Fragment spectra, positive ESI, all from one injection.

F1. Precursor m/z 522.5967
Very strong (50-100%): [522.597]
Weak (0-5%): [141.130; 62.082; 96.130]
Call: Tentative composition C36H76N+.

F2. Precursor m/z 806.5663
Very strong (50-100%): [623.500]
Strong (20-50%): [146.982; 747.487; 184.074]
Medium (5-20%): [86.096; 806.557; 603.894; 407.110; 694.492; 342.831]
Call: Probably PC 36:3, C44H82NO8P, as [M+Na]+.
Annotated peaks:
86.096 = C5H12N+
146.982 = C2H5NaO4P+

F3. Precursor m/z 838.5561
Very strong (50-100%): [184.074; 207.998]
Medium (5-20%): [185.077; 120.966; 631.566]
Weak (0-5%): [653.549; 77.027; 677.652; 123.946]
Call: Tentative composition C44H82NNaO10P+. This ion alone may not settle the call.
Annotated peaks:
207.998 = C3H8NNaO6P+

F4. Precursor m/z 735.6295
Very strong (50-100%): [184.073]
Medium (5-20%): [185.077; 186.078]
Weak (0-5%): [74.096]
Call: [M+H]+ of SM 36:0;O2, C41H85N2O6P. The selected precursor is its M+2 isotope peak.

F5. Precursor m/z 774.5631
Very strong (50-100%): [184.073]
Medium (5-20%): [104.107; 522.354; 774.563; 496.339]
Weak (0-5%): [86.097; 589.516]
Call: A weak lead: PC 34:2;O, C42H80NO9P, [M+H]+. This scan alone may not settle the call.
Annotated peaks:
104.107 = C5H14NO+
184.073 = C5H15NO4P+
496.339 = C24H51NO7P+
522.354 = C26H53NO7P+
774.563 = C42H81NO9P+ (precursor)

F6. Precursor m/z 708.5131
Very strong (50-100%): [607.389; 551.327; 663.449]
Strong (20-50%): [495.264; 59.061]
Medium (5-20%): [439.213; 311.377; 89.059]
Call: Low-mass fragments fit 89.059 C4H9O2+, 59.061 C2H7N2+.

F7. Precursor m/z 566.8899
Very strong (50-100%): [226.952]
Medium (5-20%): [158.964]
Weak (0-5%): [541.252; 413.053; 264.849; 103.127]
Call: Likely salt cluster ion: C8O8F12Na5+.

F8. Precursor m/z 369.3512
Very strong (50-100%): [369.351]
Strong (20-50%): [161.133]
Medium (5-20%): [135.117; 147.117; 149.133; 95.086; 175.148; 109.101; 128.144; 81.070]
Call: Tentatively Cholesterol, CC(C)CCCC(C)C1CCC2C3CC=C4CC(O)CCC4(C)C3CCC12C (C27H46O, [M+H-H2O]+). Likely class: Steroids and steroid derivatives.
Possible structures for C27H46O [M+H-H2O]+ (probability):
Cholesterol, CC(C)CCCC(C)C1CCC2C3CC=C4CC(O)CCC4(C)C3CCC12C: 60%
not listed: 40%
Annotated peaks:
81.070 = C6H9+
95.086 = C7H11+
109.101 = C8H13+
135.117 = C10H15+
147.117 = C11H15+
149.133 = C11H17+
161.133 = C12H17+
175.148 = C13H19+
369.351 = C27H45+ (precursor)

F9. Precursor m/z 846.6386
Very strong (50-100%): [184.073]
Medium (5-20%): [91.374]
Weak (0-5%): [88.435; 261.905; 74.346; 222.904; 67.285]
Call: Likely formula C50H88NO7P ([M+H]+, ion C50H89NO7P+). Likely class: Glycerophospholipids.
Annotated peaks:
184.073 = C5H15NO4P+

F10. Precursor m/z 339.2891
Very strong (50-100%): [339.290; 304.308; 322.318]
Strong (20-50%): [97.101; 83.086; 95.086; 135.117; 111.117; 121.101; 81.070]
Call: The ion is C21H39O3+. Likely class: Glycerolipids. May be an in-source fragment.
Annotated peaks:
81.070 = C6H9+
83.086 = C6H11+
95.086 = C7H11+
97.101 = C7H13+
111.117 = C8H15+
121.101 = C9H13+
135.117 = C10H15+
339.290 = C21H39O3+ (precursor)

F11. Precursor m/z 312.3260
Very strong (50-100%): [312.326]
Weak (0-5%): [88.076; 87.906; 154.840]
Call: Tentative composition C20H42NO+.

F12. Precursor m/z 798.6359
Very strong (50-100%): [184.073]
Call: Probably PC O-38:3, C46H88NO7P, as [M+H]+.
Annotated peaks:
184.073 = C5H15NO4P+

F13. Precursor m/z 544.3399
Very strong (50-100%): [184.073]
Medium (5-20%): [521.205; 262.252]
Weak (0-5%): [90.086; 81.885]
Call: A weak lead: LPC 20:4, C28H50NO7P, [M+H]+.
Annotated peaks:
184.073 = C5H15NO4P+

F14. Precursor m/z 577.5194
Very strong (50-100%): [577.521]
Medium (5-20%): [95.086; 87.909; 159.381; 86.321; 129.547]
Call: The ion is C37H69O4+. This scan alone may not settle the call.

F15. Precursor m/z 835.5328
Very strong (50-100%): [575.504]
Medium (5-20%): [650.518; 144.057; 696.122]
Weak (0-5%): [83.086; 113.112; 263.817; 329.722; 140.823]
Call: Likely formula C43H79O13P ([M+H]+, ion C43H80O13P+).
Annotated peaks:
83.086 = C6H11+
575.504 = C37H67O4+

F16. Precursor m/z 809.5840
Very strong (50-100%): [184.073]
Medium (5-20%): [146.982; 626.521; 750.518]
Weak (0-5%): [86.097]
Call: Tentative composition C44H84NNaO8P+. The selected precursor is its M+1 isotope peak.

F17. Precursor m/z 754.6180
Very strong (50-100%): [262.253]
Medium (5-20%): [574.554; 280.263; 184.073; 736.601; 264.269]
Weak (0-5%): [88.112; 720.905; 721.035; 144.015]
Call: Ranked ion formulas (unconfirmed): C44H84NO8+, score 0.49. Neutral losses: C6H12O6 to 574.554.

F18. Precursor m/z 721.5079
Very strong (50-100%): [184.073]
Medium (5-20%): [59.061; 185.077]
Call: Tentative composition C44H70N2O4P+. This ion alone may not settle the call.
Annotated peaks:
59.061 = C2H7N2+
184.073 = C5H15NO4P+

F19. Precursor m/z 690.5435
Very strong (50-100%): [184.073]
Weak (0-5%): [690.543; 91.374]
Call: The ion is C38H77NO7P+. Likely class: Glycerophospholipids.
Annotated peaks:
184.073 = C5H15NO4P+
690.543 = C38H77NO7P+ (precursor)

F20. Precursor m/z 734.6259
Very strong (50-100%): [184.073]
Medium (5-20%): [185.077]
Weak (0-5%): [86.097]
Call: [M+H]+ of SM 36:0;O2, C41H85N2O6P. The selected precursor is its M+1 isotope peak.

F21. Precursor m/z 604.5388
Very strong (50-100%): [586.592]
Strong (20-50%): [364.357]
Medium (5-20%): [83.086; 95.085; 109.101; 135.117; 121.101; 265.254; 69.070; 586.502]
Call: The ion is C39H71O4+. The selected precursor is its M+1 isotope peak.

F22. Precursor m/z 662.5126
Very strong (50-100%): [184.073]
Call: Probably PC O-28:1, C36H72NO7P, as [M+H]+.
Annotated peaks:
184.073 = C5H15NO4P+

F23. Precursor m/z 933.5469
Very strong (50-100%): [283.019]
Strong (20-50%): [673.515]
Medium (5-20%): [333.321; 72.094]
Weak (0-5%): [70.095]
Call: Likely formula C49H83O13P ([M+Na]+, ion C49H83NaO13P+).
Annotated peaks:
283.019 = C6H13NaO9P+

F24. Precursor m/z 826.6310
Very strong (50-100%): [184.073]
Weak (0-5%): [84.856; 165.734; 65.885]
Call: Tentative composition C47H89NO8P+.
Annotated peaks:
184.073 = C5H15NO4P+

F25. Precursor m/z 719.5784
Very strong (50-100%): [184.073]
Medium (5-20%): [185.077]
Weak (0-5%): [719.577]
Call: [M+H]+ of PC O-32:1, C40H80NO7P. The selected precursor is its M+1 isotope peak.

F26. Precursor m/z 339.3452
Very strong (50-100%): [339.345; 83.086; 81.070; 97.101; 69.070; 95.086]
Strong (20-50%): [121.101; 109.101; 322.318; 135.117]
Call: The ion is C22H44NO+. Likely class: Fatty Acyls. The selected precursor is its M+1 isotope peak.

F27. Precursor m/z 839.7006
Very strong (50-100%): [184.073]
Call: Likely formula C49H95N2O6P ([M+H]+, ion C49H96N2O6P+). Likely class: Sphingolipids.
Annotated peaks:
184.073 = C5H15NO4P+

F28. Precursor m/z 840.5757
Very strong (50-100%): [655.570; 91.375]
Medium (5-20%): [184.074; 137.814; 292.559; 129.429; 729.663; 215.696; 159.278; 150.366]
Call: The ion is C46H83NO10P+.

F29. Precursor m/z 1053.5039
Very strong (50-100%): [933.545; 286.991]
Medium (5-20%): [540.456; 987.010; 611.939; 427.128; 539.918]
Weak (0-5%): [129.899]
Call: Tentative composition C51H82KO20+.
Possible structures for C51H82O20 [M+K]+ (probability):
Pennogenin rahamnosyl chacotrioside, CC1CCC2(OC1)OC1CC3C4CC=C5CC(OC6OC(CO)C(OC7OC(C)C(OC8OC(C)C(O)C(O)C8O)C(O)C7O)C(O)C6OC6OC(C)C(O)C(O)C6O)CCC5(C)C4CCC3(C)C1C2C: 17%
CC1CCC2(OC1)OC1CC3C4CC=C5CC(OC6OC(CO)C(OC7OC(C)C(O)C(O)C7OC7OC(C)C(O)C(O)C7O)C(OC7OC(C)C(O)C(O)C7O)C6O)CCC5(C)C4CCC3(C)C1C2C: 6%
CC1CCC2(OC1)OC1CC3C4CC=C5CC(OC6OC(C)C(OC7OC(C)C(O)C(O)C7O)C(OC7OC(C)C(O)C(O)C7O)C6OC6OC(CO)C(O)C(O)C6O)CCC5(C)C4CCC3(C)C1C2C: 5%
CC1CCC2(OC1)OC1CC3C4CC=C5CC(OC6OC(CO)C(OC7OC(C)C(O)C(O)C7O)C(O)C6OC6OC(C)C(OC7OC(C)C(O)C(O)C7O)C(O)C6O)CCC5(C)C4CCC3(C)C1C2C: 5%
not listed: 67%
Annotated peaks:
427.128 = C12H27O16+
933.545 = C47H81O18+

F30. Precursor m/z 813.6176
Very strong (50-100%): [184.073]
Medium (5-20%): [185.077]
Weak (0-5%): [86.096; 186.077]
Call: Probably PC 38:3, C46H86NO8P, as [M+H]+. The selected precursor is its M+1 isotope peak.

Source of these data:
Source: Homo sapiens
MS platform: Thermo Q Exactive Orbitrap
Sample: strain: 22Rv1; material: prostate cancer cells; genotype: THEM6 knockout 2 (CRISPR); extract: butanol-methanol 1:1; condition: 22rv1_T6_KO2; chromatography: Reversed phase; Acquity CSH C18 (100 x 2.1mm, 1.7um)
Data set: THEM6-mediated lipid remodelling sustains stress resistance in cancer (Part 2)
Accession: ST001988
